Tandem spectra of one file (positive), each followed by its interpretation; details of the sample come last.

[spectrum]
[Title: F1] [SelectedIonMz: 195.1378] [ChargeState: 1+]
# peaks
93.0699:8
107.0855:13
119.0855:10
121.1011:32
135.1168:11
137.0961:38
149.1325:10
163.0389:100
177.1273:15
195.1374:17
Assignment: Ion formula C12H19O2+; adduct and structure open. Confidence 0.99. Retention time: 6.9 min.
Assigned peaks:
  195.1374 = C12H19O2+ (precursor)
  177.1273 = C12H17O+ (loss of H2O)
  149.1325 = C11H17+ (loss of CH2O2)
  137.0961 = C9H13O+ (loss of C3H6O)
  135.1168 = C10H15+ (loss of C2H4O2)
  121.1011 = C9H13+ (loss of C3H6O2)
  119.0855 = C9H11+ (loss of C3H8O2)
  107.0855 = C8H11+ (loss of C4H8O2)
  93.0699 = C7H9+ (loss of C5H10O2)

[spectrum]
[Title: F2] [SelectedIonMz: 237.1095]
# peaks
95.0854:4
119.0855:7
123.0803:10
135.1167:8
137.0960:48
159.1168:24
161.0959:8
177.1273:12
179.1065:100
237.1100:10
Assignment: Tentative composition C11H18NaO4+. Confidence 0.59. Retention time: 6.9 min.
Assigned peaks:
  237.1100 = C11H18NaO4+ (precursor)
  179.1065 = C11H15O2+ (loss of H3NaO2)
  161.0959 = C11H13O+ (loss of H5NaO3)
  137.0960 = C9H13O+ (loss of C2H5NaO3)
  135.1167 = C10H15+ (loss of CH3NaO4)
  123.0803 = C8H11O+ (loss of C3H7NaO3)
  119.0855 = C9H11+ (loss of C2H7NaO4)

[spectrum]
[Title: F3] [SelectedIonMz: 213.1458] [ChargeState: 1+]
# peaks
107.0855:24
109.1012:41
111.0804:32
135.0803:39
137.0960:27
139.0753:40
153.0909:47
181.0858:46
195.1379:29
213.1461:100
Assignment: Tentative composition C10H22NaO3+. This ion alone may not settle the call. Retention time: 7.0 min.

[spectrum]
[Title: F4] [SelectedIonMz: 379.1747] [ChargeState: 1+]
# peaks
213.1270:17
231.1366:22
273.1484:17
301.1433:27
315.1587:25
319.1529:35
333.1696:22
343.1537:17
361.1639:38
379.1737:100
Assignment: C20H27O7+; most likely C20H26O7 as [M+H]+. No structure assigned. Confidence 0.89. Retention time: 7.0 min.
Assigned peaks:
  379.1737 = C20H27O7+ (precursor)
  361.1639 = C20H25O6+ (loss of H2O)
  343.1537 = C20H23O5+ (loss of 2 H2O)
  333.1696 = C19H25O5+ (loss of CH2O2)
  315.1587 = C19H23O4+ (loss of CH2O2 + H2O)
  301.1433 = C18H21O4+ (loss of C2H6O3)
  273.1484 = C17H21O3+ (loss of C3H6O4)
  213.1270 = C15H17O+ (loss of C5H10O6)

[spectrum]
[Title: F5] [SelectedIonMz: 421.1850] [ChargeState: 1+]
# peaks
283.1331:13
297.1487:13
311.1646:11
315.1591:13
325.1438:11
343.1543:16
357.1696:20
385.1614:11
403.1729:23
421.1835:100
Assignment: C22H29O8+; most likely C22H28O8 as [M+H]+. No structure assigned. Confidence 0.86. Retention time: 7.1 min.
Assigned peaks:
  421.1835 = C22H29O8+ (precursor)
  357.1696 = C21H25O5+ (loss of CH2O2 + H2O)
  343.1543 = C20H23O5+ (loss of C2H6O3)
  325.1438 = C20H21O4+ (loss of C2H8O4)
  315.1591 = C19H23O4+ (loss of C3H6O4)
  311.1646 = C20H23O3+ (loss of C2H6O5)
  297.1487 = C19H21O3+ (loss of C3H8O5)
  283.1331 = C18H19O3+ (loss of C4H10O5)

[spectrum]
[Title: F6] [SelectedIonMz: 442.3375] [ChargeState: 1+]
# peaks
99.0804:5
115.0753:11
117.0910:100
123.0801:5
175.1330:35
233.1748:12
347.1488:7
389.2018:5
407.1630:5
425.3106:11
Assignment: Likely PPG (7), CC(O)COC(C)COC(C)COC(C)COC(C)COC(C)COC(C)CO (C21H44O8, [M+NH4]+). Class: Organooxygen compounds. Confidence 0.71. Retention time: 7.1 min.
Assigned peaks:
  425.3106 = C21H45O8+ (loss of NH3)
  233.1748 = C12H25O4+
  175.1330 = C9H19O3+
  123.0801 = C8H11O+
  117.0910 = C6H13O2+
  115.0753 = C6H11O2+
  99.0804 = C6H11O+
Candidates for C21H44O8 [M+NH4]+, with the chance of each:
  0.71 PPG (7), CC(O)COC(C)COC(C)COC(C)COC(C)COC(C)COC(C)CO
  0.04 CC(O)COCC(C)OCC(C)OCC(C)OCC(C)OCC(C)OCC(C)O
  0.25 not listed

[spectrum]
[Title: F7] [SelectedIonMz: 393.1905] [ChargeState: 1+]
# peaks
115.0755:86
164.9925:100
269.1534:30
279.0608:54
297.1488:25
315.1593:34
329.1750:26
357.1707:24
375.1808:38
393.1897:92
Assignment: C21H29O7+; most likely C21H28O7 as [M+H]+. No structure assigned. Confidence 0.82. Retention time: 7.1 min.
Assigned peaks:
  393.1897 = C21H29O7+ (precursor)
  375.1808 = C21H27O6+ (loss of H2O)
  329.1750 = C20H25O4+ (loss of CH2O2 + H2O)
  315.1593 = C19H23O4+ (loss of C2H6O3)
  297.1488 = C19H21O3+ (loss of C2H8O4)
  269.1534 = C18H21O2+ (loss of C3H8O5)
  115.0755 = C6H11O2+

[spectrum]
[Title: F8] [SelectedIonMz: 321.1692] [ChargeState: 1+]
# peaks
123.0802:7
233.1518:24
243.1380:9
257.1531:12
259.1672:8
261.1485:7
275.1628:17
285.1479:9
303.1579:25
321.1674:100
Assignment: Neutral losses: H2O to 303.1579, 2 H2O to 285.1479, CH2O2 to 275.1628, CH2O2 + H2O to 257.1531. Small ions: 123.0802 C8H11O+. Formula: undetermined. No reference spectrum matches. Retention time: 7.2 min.

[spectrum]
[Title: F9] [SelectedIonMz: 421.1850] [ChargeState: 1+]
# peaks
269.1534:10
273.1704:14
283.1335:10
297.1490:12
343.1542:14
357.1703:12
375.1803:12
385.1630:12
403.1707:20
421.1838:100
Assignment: Tentative composition C22H29O8+. Confidence 0.83. Retention time: 7.2 min.
Assigned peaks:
  421.1838 = C22H29O8+ (precursor)
  375.1803 = C21H27O6+ (loss of CH2O2)
  357.1703 = C21H25O5+ (loss of CH2O2 + H2O)
  343.1542 = C20H23O5+ (loss of C2H6O3)
  297.1490 = C19H21O3+ (loss of C3H8O5)
  283.1335 = C18H19O3+ (loss of C4H10O5)
  273.1704 = C14H25O5+ (loss of C8H4O3)
  269.1534 = C18H21O2+ (loss of C4H8O6)

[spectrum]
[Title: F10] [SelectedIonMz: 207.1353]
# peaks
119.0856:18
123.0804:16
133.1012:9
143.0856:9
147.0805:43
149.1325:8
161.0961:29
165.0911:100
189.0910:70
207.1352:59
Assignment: Ion formula C11H20NaO2+; adduct and structure open. This ion alone may not settle the call. Some main peaks are unassigned, so the spectrum may be mixed. Retention time: 7.3 min.

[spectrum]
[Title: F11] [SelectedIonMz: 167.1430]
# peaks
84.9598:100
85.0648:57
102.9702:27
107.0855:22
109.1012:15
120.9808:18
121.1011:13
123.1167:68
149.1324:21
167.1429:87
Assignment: Ion formula C11H19O+; adduct and structure open. Confidence 1.00. Retention time: 7.4 min.
Assigned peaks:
  167.1429 = C11H19O+ (precursor)
  149.1324 = C11H17+ (loss of H2O)
  123.1167 = C9H15+ (loss of C2H4O)
  121.1011 = C9H13+ (loss of C2H6O)
  109.1012 = C8H13+ (loss of C3H6O)
  107.0855 = C8H11+ (loss of C3H8O)
  85.0648 = C5H9O+ (loss of C6H10)
Candidates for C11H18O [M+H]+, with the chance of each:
  0.24 2,6,6-Trimethyl-1-cyclohexene-1-acetaldehyde, CC1=C(CC=O)C(C)(C)CCC1
  0.76 not listed

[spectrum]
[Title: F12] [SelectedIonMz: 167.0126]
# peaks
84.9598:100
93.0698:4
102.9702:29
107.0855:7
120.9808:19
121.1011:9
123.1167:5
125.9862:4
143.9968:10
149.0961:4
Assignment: Likely inorganic or metal-containing ion. Confidence 0.80. Retention time: 7.5 min.

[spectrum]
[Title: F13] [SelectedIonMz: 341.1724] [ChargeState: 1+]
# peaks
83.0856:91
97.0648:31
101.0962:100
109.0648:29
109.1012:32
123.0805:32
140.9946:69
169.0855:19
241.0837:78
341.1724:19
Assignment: Formula candidates: C14H30O7P+ (100% of fragment height). If right, neutral C14H29O7P, [M+H]+. Assuming C14H30O7P+: assigned ions: 241.0837 C8H18O6P+, 169.0855 C9H13O3+, 140.9946 C2H6O5P+, 123.0805 C8H11O+, 109.1012 C8H13+, 109.0648 C7H9O+, 101.0962 C6H13O+, 97.0648 C6H9O+, 83.0856 C6H11+. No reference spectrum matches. Retention time: 7.6 min.

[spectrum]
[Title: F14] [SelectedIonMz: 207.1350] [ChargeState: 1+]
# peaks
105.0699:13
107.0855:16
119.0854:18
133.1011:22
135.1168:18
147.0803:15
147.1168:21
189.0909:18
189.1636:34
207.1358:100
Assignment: C11H20NaO2+; most likely C11H20O2 as [M+Na]+. No structure assigned. This ion alone may not settle the call. Confidence 0.82. Retention time: 7.6 min.
Assigned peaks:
  207.1358 = C11H20NaO2+ (precursor)
  147.1168 = C11H15+ (loss of H5NaO2)
  135.1168 = C10H15+ (loss of CH5NaO2)
  133.1011 = C10H13+ (loss of CH7NaO2)
  119.0854 = C9H11+ (loss of C2H9NaO2)
  107.0855 = C8H11+ (loss of C3H9NaO2)
  105.0699 = C8H9+ (loss of C3H11NaO2)

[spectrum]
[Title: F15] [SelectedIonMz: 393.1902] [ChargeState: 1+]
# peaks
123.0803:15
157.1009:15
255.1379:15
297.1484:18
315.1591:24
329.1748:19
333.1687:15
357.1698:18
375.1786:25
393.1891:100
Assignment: C21H29O7+; most likely C21H28O7 as [M+H]+. No structure assigned. Confidence 0.88. Retention time: 7.7 min.
Assigned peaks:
  393.1891 = C21H29O7+ (precursor)
  357.1698 = C21H25O5+ (loss of 2 H2O)
  333.1687 = C19H25O5+ (loss of C2H4O2)
  329.1748 = C20H25O4+ (loss of CH2O2 + H2O)
  315.1591 = C19H23O4+ (loss of C2H6O3)
  297.1484 = C19H21O3+ (loss of C2H8O4)
  255.1379 = C17H19O2+ (loss of C4H10O5)
  157.1009 = C12H13+
  123.0803 = C8H11O+

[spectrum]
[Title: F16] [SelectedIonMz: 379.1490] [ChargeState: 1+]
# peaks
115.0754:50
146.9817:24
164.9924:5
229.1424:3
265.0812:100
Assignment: C14H29NaO8P+; most likely C14H29O8P as [M+Na]+. No structure assigned. Confidence 0.77. Retention time: 7.7 min.
Assigned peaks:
  265.0812 = C8H19NaO6P+ (loss of C6H10O2)
  164.9924 = C2H7NaO5P+
  146.9817 = C2H5NaO4P+
  115.0754 = C6H11O2+

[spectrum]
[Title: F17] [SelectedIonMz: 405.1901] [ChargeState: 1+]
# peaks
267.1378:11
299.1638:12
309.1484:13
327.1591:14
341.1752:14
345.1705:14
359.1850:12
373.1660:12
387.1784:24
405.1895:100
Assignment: C22H29O7+; most likely C22H28O7 as [M+H]+. No structure assigned. Confidence 0.83. Retention time: 7.8 min.
Assigned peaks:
  405.1895 = C22H29O7+ (precursor)
  359.1850 = C21H27O5+ (loss of CH2O2)
  345.1705 = C20H25O5+ (loss of C2H4O2)
  341.1752 = C21H25O4+ (loss of CH2O2 + H2O)
  327.1591 = C20H23O4+ (loss of C2H6O3)
  309.1484 = C20H21O3+ (loss of C2H8O4)
  299.1638 = C19H23O3+ (loss of C3H6O4)
  267.1378 = C18H19O2+ (loss of C4H10O5)

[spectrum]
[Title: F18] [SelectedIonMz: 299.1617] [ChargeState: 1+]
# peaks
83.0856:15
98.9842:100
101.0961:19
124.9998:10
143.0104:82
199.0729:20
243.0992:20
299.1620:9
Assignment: [M+H]+ of C12H27O6P; a weak lead is Bis(2-butoxyethyl) hydrogen phosphate, CCCCOCCOP(=O)(O)OCCOCCCC or something close to it. Class: Organic phosphoric acids and derivatives. Confidence 0.55. Retention time: 7.8 min.
Assigned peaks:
  299.1620 = C12H28O6P+ (precursor)
  243.0992 = C8H20O6P+ (loss of C4H8)
  199.0729 = C6H16O5P+ (loss of C6H12O)
  143.0104 = C2H8O5P+ (loss of C10H20O)
  124.9998 = C2H6O4P+ (loss of C10H22O2)
  101.0961 = C6H13O+ (loss of C6H15O5P)
  98.9842 = H4O4P+
  83.0856 = C6H11+
Candidates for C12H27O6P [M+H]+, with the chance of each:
  0.14 Bis(2-butoxyethyl) hydrogen phosphate, CCCCOCCOP(=O)(O)OCCOCCCC
  0.86 not listed

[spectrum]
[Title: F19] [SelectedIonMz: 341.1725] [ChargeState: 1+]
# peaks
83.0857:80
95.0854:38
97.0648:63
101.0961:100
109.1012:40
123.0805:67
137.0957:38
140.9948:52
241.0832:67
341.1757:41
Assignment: Formula candidates: C14H30O7P+ (100% of fragment height). If right, neutral C14H29O7P, [M+H]+. Assuming C14H30O7P+: assigned ions: 241.0832 C8H18O6P+, 140.9948 C2H6O5P+, 137.0957 C9H13O+, 123.0805 C8H11O+, 109.1012 C8H13+, 101.0961 C6H13O+, 97.0648 C6H9O+, 95.0854 C7H11+, 83.0857 C6H11+. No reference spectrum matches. Retention time: 7.8 min.

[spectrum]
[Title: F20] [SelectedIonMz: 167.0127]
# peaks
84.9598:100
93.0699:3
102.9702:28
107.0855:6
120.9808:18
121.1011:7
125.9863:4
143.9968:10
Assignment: Likely inorganic or metal-containing ion. Confidence 0.80. Retention time: 7.8 min.

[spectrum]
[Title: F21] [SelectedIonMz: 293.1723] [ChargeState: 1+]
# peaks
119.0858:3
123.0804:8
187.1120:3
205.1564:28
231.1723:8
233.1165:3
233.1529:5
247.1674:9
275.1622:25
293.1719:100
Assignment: C15H26NaO4+; most likely C15H26O4 as [M+Na]+. No structure assigned. Confidence 0.78. Retention time: 7.8 min.
Assigned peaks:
  293.1719 = C15H26NaO4+ (precursor)
  275.1622 = C15H24NaO3+ (loss of H2O)
  247.1674 = C14H24NaO2+ (loss of CH2O2)
  233.1529 = C15H21O2+ (loss of H5NaO2)
  231.1723 = C14H24NaO+ (loss of CH2O3)
  205.1564 = C12H22NaO+ (loss of C3H4O3)
  187.1120 = C13H15O+ (loss of C2H11NaO3)
  123.0804 = C8H11O+ (loss of C7H15NaO3)
  119.0858 = C9H11+ (loss of C6H15NaO4)

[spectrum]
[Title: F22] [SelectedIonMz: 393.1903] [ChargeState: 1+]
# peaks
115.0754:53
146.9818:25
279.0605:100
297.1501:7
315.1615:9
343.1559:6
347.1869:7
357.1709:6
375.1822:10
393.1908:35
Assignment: Tentative composition C21H29O7+. Retention time: 7.8 min.

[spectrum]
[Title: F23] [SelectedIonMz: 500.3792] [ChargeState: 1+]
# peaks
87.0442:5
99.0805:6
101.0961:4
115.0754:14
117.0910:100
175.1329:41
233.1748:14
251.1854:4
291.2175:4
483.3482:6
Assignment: Likely PPG (8), CC(O)COC(C)COC(C)COC(C)COC(C)COC(C)COC(C)COC(C)CO (C24H50O9, [M+NH4]+). Class: Organooxygen compounds. Confidence 0.75. Retention time: 7.8 min.
Assigned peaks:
  251.1854 = C12H27O5+
  233.1748 = C12H25O4+
  175.1329 = C9H19O3+
  117.0910 = C6H13O2+
  115.0754 = C6H11O2+
  101.0961 = C6H13O+
  99.0805 = C6H11O+
  87.0442 = C4H7O2+
Candidates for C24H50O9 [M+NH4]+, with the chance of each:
  0.75 PPG (8), CC(O)COC(C)COC(C)COC(C)COC(C)COC(C)COC(C)COC(C)CO
  0.05 OCCCOCCCOCCCOCCCOCCCOCCCOCCCOCCCO
  0.04 CC(O)COC(C)COC(C)COC(C)COCC(C)OCC(C)OCC(C)OCC(C)O
  0.16 not listed

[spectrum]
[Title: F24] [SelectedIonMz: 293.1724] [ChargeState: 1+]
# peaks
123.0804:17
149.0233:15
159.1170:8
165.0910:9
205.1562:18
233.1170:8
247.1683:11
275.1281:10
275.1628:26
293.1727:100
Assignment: C15H26NaO4+; most likely C15H26O4 as [M+Na]+. No structure assigned. A better scan would help confirm this. Confidence 0.71. Retention time: 7.9 min.
Assigned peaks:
  293.1727 = C15H26NaO4+ (precursor)
  205.1562 = C12H22NaO+ (loss of C3H4O3)
  165.0910 = C10H13O2+ (loss of C5H13NaO2)
  159.1170 = C12H15+ (loss of C3H11NaO4)
  123.0804 = C8H11O+ (loss of C7H15NaO3)

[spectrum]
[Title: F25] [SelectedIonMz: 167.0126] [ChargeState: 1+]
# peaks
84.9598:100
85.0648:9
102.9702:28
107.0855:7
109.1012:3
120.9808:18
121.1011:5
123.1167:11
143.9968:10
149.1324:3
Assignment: Likely inorganic or metal-containing ion. Confidence 0.80. Retention time: 7.9 min.

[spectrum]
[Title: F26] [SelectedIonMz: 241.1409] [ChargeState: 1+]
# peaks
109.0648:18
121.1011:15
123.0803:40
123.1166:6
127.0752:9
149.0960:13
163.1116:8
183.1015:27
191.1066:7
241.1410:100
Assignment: Formula candidates: C11H22NaO4+ (92% of fragment height). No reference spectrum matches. Retention time: 8.0 min.

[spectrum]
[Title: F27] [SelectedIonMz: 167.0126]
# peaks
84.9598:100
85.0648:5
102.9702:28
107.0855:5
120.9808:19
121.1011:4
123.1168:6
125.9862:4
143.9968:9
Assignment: Likely inorganic or metal-containing ion. Confidence 0.80. Retention time: 8.1 min.

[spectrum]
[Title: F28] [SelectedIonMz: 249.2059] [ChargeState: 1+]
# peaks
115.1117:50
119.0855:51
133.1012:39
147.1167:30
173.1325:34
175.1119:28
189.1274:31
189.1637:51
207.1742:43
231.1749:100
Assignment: Tentative composition C13H29O4+. A better scan would help confirm this. Some main peaks are unassigned, so the spectrum may be mixed. Retention time: 8.2 min.

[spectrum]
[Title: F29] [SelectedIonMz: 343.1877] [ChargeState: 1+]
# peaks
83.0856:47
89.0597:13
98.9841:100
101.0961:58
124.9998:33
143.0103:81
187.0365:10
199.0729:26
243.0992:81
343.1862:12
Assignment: [M+H]+ of C14H31O7P; best candidate, uncertain: bis(2-butoxyethyl) 2-hydroxyethyl phosphate, CCCCOCCOP(=O)(OCCO)OCCOCCCC. Class: Organic phosphoric acids and derivatives. Confidence 0.63. Retention time: 8.2 min.
Assigned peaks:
  343.1862 = C14H32O7P+ (precursor)
  243.0992 = C8H20O6P+ (loss of C6H12O)
  199.0729 = C6H16O5P+ (loss of C8H16O2)
  187.0365 = C4H12O6P+ (loss of C10H20O)
  143.0103 = C2H8O5P+
  124.9998 = C2H6O4P+
  101.0961 = C6H13O+
  98.9841 = H4O4P+
  89.0597 = C4H9O2+
  83.0856 = C6H11+
Candidates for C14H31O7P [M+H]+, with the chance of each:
  0.63 bis(2-butoxyethyl) 2-hydroxyethyl phosphate, CCCCOCCOP(=O)(OCCO)OCCOCCCC
  0.05 CCCCOCCOCCOP(=O)(O)OCCOCCCC (in silico)
  0.32 not listed

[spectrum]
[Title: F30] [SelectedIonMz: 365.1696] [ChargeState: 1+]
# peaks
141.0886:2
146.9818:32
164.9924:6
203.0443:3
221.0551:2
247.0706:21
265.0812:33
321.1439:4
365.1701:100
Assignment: Likely bis(2-butoxyethyl) 2-hydroxyethyl phosphate, CCCCOCCOP(=O)(OCCO)OCCOCCCC (C14H31O7P, [M+Na]+). Class: Organic phosphoric acids and derivatives. Confidence 0.74. Retention time: 8.2 min.
Assigned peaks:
  365.1701 = C14H31NaO7P+ (precursor)
  321.1439 = C12H27NaO6P+ (loss of C2H4O)
  265.0812 = C8H19NaO6P+ (loss of C6H12O)
  247.0706 = C8H17NaO5P+ (loss of C6H14O2)
  221.0551 = C6H15NaO5P+ (loss of C8H16O2)
  203.0443 = C6H13NaO4P+ (loss of C8H18O3)
  164.9924 = C2H7NaO5P+
  146.9818 = C2H5NaO4P+
  141.0886 = C6H14NaO2+
Candidates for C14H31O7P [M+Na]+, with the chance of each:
  0.74 bis(2-butoxyethyl) 2-hydroxyethyl phosphate, CCCCOCCOP(=O)(OCCO)OCCOCCCC
  0.26 not listed

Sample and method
Source given for the study: environmental samples
Instrument: Q Exactive
Method: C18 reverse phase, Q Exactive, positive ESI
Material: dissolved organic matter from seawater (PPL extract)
Extract: solid phase extraction (PPL), methanol
Data set: Lab ETNP 2017 and 2018
Keywords: DOM, marine metabolomes
